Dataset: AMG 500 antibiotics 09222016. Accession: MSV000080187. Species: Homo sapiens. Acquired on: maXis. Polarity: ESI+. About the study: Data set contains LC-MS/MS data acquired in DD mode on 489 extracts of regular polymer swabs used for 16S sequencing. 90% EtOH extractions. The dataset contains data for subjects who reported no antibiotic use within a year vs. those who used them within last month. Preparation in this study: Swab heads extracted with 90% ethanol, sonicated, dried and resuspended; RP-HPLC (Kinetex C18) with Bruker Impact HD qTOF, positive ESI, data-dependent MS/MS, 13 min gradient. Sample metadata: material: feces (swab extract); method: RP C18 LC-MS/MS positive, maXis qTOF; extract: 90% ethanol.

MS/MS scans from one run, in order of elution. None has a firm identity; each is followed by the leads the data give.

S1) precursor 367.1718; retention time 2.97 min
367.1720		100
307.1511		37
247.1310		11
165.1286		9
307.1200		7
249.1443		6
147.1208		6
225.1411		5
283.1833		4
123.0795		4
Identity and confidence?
Ion formula probably C17H28NaO7+. A better scan would help confirm this.
Annotated peaks: 165.1286: C11H17O+; 247.1310: C13H20NaO3+; 307.1511: C15H24NaO5+ (loss of C2H4O2); 367.1720: precursor

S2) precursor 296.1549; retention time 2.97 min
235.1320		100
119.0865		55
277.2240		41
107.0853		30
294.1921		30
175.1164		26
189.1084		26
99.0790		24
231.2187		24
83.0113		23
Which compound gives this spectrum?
Fragments with one fitting formula: 119.0865 C9H11+. No confident formula. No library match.

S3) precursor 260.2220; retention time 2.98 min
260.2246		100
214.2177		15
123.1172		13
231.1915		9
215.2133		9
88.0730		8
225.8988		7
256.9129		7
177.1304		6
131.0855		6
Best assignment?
Likely formula C14H29NO3 ([M+H]+, ion C14H30NO3+).

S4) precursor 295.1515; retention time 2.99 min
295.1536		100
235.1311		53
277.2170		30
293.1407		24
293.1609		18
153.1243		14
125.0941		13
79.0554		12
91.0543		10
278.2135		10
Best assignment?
Ion formula probably C14H24NaO5+.

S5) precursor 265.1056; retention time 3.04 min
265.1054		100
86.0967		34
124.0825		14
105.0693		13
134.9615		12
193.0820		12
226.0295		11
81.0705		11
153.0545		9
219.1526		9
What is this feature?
Fragments with one fitting formula: 86.0967 C5H12N+, 81.0705 C6H9+. No confident formula. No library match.

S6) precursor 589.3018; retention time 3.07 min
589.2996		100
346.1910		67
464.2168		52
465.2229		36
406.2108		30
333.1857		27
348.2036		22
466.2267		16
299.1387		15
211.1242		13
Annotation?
Likely formula C33H40N4O6 ([M+H]+, ion C33H41N4O6+). Class: Tetrapyrroles and derivatives.
Annotated peaks: 211.1242: C14H15N2+; 299.1387: C17H19N2O3+; 333.1857: C23H25O2+; 346.1910: C22H24N3O+; 406.2108: C21H30N2O6+•; 464.2168: C26H30N3O5+; 589.2996: precursor
Ranked candidates for C33H40N4O6 [M+H]+: CC=C1C(=CC2=NC(=Cc3[nH]c(CC4NC(=O)C(CC)=C4C)c(C)c3CCC(=O)O)C(CCC(=O)O)=C2C)NC(=O)C1C (in silico) 10%; other 90%

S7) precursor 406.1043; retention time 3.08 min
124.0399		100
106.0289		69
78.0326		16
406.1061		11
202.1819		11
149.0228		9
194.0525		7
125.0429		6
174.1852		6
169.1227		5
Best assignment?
Fragments with one fitting formula: 174.1852 C10H24NO+, 124.0399 C6H6NO2+. No confident formula. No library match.

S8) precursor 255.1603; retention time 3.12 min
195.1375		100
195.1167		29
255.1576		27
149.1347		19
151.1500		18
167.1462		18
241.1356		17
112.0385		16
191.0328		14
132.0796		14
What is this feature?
Composition C14H23O4+; not identified further. A better scan would help confirm this. Much of the strong signal is not assigned to this ion.

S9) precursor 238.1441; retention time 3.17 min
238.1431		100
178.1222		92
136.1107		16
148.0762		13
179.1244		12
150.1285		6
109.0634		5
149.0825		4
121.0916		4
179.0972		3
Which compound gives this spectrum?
Likely formula C13H19NO3 ([M+H]+, ion C13H20NO3+). A better scan would help confirm this.
Annotated peaks: 148.0762: C9H10NO+ (loss of C4H10O2); 150.1285: C10H16N+ (loss of C3H4O3); 178.1222: C11H16NO+ (loss of C2H4O2); 238.1431: precursor

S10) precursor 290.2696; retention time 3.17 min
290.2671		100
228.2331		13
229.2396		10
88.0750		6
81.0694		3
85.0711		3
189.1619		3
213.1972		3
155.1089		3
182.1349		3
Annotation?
Ranked ion formulas (unconfirmed): C16H36NO3+ 0.73. The first would be C16H35NO3 as [M+H]+. If C16H36NO3+: peaks explained: 228.2331 C14H30NO+, 88.0750 C4H10NO+, 81.0694 C6H9+. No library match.

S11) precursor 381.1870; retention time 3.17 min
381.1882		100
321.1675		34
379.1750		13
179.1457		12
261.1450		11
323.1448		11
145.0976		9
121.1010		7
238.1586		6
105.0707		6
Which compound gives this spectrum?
Ion formula probably C18H30NaO7+. A better scan would help confirm this.

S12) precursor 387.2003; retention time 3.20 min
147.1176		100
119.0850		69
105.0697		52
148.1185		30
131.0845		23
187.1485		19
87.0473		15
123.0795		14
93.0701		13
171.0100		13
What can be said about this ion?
Ion formula probably C19H31O8+.
Annotated peaks: 93.0701: C7H9+; 105.0697: C8H9+; 119.0850: C9H11+; 147.1176: C11H15+; 187.1485: C14H19+
Ranked candidates for C19H30O8 [M+H]+: Citroside A, CC(=O)C=C=C1C(C)(C)CC(O)CC1(C)OC1OC(CO)C(O)C(O)C1O 38%; other 62%

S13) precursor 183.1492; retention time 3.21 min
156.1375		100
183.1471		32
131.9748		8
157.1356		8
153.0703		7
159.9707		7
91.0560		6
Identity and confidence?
Composition C10H19N2O+; not identified further. A better scan would help confirm this.

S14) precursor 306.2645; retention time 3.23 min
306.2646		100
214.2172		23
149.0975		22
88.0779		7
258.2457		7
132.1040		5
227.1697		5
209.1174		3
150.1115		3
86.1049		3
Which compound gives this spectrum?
Ion formula probably C16H36NO4+. A better scan would help confirm this.
Annotated peaks: 149.0975: C10H13O+; 214.2172: C13H28NO+ (loss of C3H8O3); 306.2646: precursor

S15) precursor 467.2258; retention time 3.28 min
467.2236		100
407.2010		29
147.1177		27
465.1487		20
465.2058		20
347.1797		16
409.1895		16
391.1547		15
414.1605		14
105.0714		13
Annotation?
Ion formula probably C22H36NaO9+. A better scan would help confirm this.

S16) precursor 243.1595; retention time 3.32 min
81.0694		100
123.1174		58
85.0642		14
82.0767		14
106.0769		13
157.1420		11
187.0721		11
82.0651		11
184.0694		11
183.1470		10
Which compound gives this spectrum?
Composition C13H23O4+; not identified further. A better scan would help confirm this.
Annotated peaks: 81.0694: C6H9+; 85.0642: C5H9O+; 123.1174: C9H15+

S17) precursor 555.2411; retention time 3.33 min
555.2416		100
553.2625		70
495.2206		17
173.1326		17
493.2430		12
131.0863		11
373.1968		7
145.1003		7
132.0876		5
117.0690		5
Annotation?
Mass differences fit C2H4O2 to 495.2206. Fragments with one fitting formula: 173.1326 C13H17+, 131.0863 C10H11+. No confident formula. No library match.

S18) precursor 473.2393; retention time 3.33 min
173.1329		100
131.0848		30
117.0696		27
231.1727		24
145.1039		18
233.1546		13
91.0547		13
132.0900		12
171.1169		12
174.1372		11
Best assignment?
Ion formula probably C23H37O10+.
Annotated peaks: 91.0547: C7H7+; 117.0696: C9H9+; 171.1169: C13H15+; 173.1329: C13H17+; 233.1546: C15H21O2+

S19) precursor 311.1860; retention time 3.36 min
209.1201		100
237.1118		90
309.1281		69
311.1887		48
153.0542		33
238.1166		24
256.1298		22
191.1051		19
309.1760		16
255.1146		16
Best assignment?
Ion formula probably C17H27O5+. A better scan would help confirm this. Much of the strong signal is not assigned to this ion.

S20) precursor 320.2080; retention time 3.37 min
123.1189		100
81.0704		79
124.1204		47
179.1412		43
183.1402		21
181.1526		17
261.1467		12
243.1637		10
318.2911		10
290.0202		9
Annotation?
Ion formula probably C15H30NO6+. A better scan would help confirm this. Much of the strong signal is not assigned to this ion.

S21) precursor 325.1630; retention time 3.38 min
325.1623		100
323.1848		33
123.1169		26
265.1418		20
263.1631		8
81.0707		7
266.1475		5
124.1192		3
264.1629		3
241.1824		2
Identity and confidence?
Likely formula C15H26O6 ([M+Na]+, ion C15H26NaO6+).
Annotated peaks: 81.0707: C6H9+; 123.1169: C9H15+; 263.1631: C14H24NaO3+ (loss of CH2O3); 265.1418: C13H22NaO4+ (loss of C2H4O2); 325.1623: precursor
Ranked candidates for C15H26O6 [M+Na]+: 2,2-bis(acetyloxymethyl)heptyl acetate, CCCCCC(COC(C)=O)(COC(C)=O)COC(C)=O 8%; (3,6-diacetyloxy-2,4-dimethylheptyl) acetate, CC(=O)OCC(C)C(OC(C)=O)C(C)CC(C)OC(C)=O 8%; other 84%

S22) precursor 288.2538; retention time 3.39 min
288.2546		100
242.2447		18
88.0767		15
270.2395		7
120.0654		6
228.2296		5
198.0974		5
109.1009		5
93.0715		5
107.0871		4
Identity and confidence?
Composition C16H34NO3+; not identified further.

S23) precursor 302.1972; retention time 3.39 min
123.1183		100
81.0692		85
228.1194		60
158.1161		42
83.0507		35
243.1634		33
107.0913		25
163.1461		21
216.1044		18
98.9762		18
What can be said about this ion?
Ion formula probably C15H28NO5+. Much of the strong signal is not assigned to this ion.

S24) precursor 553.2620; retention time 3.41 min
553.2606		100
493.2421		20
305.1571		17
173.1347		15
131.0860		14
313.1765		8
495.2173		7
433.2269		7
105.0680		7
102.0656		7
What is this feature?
Ion formula probably C26H42NaO11+.
Annotated peaks: 131.0860: C10H11+; 305.1571: C12H26NaO7+; 313.1765: C18H26NaO3+; 493.2421: C24H38NaO9+ (loss of C2H4O2); 553.2606: precursor

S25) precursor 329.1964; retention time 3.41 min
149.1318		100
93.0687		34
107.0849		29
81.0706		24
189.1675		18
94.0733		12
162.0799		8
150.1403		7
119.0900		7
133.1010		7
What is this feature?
Composition C17H29O6+; not identified further. A better scan would help confirm this.

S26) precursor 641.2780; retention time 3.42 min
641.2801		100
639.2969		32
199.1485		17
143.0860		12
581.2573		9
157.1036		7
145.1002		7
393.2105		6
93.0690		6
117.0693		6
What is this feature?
Mass differences fit C2H4O2 to 581.2573. Fragments with one fitting formula: 143.0860 C11H11+. No confident formula. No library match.

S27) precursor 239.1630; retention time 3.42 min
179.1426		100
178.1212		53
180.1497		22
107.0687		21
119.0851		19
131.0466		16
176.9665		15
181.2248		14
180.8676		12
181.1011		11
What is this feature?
Ion formula probably C14H23O3+. A better scan would help confirm this.

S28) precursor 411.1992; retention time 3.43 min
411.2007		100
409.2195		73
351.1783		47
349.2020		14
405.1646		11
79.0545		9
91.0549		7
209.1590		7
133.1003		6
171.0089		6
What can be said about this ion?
Ion formula probably C19H32NaO8+.

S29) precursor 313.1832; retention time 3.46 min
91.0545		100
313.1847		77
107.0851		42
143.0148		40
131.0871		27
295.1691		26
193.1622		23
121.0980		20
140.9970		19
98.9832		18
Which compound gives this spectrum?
Ion formula probably C17H29O3S+.

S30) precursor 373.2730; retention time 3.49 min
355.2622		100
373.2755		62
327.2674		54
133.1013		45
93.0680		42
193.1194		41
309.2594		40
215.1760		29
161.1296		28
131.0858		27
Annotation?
Composition C24H37O3+; not identified further.
